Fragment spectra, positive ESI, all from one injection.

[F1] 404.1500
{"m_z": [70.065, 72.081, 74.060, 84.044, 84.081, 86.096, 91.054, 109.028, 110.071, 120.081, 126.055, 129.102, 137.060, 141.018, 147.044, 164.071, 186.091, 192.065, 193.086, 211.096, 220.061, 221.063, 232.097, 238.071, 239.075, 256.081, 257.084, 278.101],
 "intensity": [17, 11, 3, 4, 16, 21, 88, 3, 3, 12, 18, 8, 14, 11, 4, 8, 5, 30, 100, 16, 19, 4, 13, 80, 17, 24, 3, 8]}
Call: Small ions: 141.018 C6H5O4+, 137.060 C8H9O2+, 129.102 C6H13N2O+, 126.055 C6H8NO2+, 120.081 C8H10N+, 91.054 C7H7+, 86.096 C5H12N+, 84.081 C5H10N+, 72.081 C4H10N+, 70.065 C4H8N+. Retention time: 2.7 min.

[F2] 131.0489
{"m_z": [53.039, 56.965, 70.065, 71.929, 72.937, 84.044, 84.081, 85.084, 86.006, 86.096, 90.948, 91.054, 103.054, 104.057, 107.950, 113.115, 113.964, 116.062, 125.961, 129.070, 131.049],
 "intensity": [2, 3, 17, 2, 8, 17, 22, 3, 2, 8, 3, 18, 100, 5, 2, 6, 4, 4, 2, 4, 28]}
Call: Precursor loses CO to 103.054. Small ions: 103.054 C8H7+, 91.054 C7H7+, 84.081 C5H10N+, 70.065 C4H8N+. Retention time: 2.7 min.

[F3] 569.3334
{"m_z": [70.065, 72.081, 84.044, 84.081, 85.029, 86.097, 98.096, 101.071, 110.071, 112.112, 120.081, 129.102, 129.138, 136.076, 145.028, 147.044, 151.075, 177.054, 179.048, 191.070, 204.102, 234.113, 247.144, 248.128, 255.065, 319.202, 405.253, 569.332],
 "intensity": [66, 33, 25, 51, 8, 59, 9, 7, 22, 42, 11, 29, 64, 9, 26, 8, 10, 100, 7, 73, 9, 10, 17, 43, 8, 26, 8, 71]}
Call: Likely formula C31H44N4O6 ([M+H]+, ion C31H45N4O6+). Class: Cinnamic acids and derivatives. A better scan would help confirm this. Retention time: 2.8 min.
Fragment ions: 70.065: C4H8N+; 72.081: C4H10N+; 84.044: C4H6NO+; 84.081: C5H10N+; 85.029: C4H5O2+; 86.097: C5H12N+; 98.096: C6H12N+; 101.071: C4H9N2O+; 110.071: C5H8N3+; 112.112: C7H14N+; 120.081: C8H10N+; 129.102: C6H13N2O+; 129.138: C7H17N2+; 136.076: C8H10NO+; 145.028: C9H5O2+; 147.044: C9H7O2+; 151.075: C9H11O2+; 177.054: C10H9O3+; 179.048: C13H7O+; 191.070: C11H11O3+; 204.102: C12H14NO2+; 234.113: C13H16NO3+; 247.144: C14H19N2O2+; 248.128: C14H18NO3+; 255.065: C15H11O4+; 319.202: C18H27N2O3+; 405.253: C26H33N2O2+; 569.332: C31H45N4O6+ precursor

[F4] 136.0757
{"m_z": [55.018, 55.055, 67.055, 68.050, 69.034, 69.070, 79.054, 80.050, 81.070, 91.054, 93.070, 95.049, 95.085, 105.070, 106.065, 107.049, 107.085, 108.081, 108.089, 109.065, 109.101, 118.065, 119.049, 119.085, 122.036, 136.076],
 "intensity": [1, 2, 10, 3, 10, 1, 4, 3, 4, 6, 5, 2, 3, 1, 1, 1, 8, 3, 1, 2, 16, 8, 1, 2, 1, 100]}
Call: The ion is C8H10NO+. Retention time: 2.8 min.
Fragment ions: 55.018: C3H3O+; 55.055: C4H7+; 67.055: C5H7+; 68.050: C4H6N+; 69.034: C4H5O+; 79.054: C6H7+; 80.050: C5H6N+; 81.070: C6H9+; 91.054: C7H7+; 93.070: C7H9+; 95.049: C6H7O+; 106.065: C7H8N+; 107.049: C7H7O+; 108.081: C7H10N+; 109.065: C7H9O+; 118.065: C8H8N+; 119.049: C8H7O+; 136.076: C8H10NO+ precursor

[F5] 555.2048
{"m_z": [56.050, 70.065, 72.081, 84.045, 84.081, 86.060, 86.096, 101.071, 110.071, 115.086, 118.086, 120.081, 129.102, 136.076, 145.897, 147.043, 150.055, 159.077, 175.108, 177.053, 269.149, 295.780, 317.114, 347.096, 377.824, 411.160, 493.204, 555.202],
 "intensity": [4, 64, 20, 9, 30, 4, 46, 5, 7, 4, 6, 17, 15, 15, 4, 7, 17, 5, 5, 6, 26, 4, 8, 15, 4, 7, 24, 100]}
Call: Small ions: 159.077 C6H11N2O3+, 136.076 C8H10NO+, 129.102 C6H13N2O+, 120.081 C8H10N+, 118.086 C5H12NO2+, 115.086 C5H11N2O+, 110.071 C5H8N3+, 101.071 C4H9N2O+, 86.096 C5H12N+, 86.060 C4H8NO+, 84.081 C5H10N+, 84.045 C4H6NO+, 72.081 C4H10N+, 70.065 C4H8N+, 56.050 C3H6N+. Retention time: 2.9 min.

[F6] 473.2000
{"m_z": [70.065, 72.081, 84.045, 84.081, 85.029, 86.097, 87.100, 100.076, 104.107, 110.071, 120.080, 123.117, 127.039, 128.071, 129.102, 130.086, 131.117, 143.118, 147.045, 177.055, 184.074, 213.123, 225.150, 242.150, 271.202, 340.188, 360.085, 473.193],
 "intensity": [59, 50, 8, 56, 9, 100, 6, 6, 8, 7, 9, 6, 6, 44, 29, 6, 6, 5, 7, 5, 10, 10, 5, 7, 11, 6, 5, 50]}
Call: Small ions: 130.086 C6H12NO2+, 129.102 C6H13N2O+, 128.071 C6H10NO2+, 127.039 C6H7O3+, 123.117 C9H15+, 120.080 C8H10N+, 110.071 C5H8N3+, 104.107 C5H14NO+, 100.076 C5H10NO+, 86.097 C5H12N+, 85.029 C4H5O2+, 84.081 C5H10N+, 84.045 C4H6NO+, 72.081 C4H10N+, 70.065 C4H8N+. Retention time: 2.9 min.

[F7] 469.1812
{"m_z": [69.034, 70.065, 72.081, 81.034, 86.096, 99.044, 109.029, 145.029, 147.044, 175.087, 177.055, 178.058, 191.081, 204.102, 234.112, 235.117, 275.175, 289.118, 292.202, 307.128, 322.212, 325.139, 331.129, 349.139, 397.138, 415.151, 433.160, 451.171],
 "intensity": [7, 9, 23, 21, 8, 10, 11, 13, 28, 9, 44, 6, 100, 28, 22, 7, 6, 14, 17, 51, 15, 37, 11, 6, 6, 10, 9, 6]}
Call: Precursor loses C6H10O5 to 307.128, C6H12O6 to 289.118. Small ions: 109.029 C6H5O2+, 99.044 C5H7O2+, 86.096 C5H12N+, 81.034 C5H5O+, 72.081 C4H10N+, 70.065 C4H8N+, 69.034 C4H5O+. Retention time: 3.0 min.

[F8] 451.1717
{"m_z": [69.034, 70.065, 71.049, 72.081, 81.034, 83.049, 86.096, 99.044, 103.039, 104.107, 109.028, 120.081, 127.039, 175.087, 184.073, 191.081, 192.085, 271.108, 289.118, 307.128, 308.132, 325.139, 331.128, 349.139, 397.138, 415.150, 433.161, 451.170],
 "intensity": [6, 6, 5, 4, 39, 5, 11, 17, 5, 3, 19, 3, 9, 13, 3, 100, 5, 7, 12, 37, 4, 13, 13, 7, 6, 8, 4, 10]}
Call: Small ions: 127.039 C6H7O3+, 109.028 C6H5O2+, 103.039 C4H7O3+, 99.044 C5H7O2+, 86.096 C5H12N+, 83.049 C5H7O+, 81.034 C5H5O+, 70.065 C4H8N+, 69.034 C4H5O+. Formula candidates: C21H27N2O9+, score 0.32. Retention time: 3.0 min.

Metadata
Source given for the study: C57BL/6N
Mass spectrometer: Q Exactive
Method: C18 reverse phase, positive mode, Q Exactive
Time: surgery
Material: control food
Extract: methanol-water (1:1)
Latitude and longitude as deposited: 42.06 N, 87.67 W
Project: ONR Primary - Stool
Accession: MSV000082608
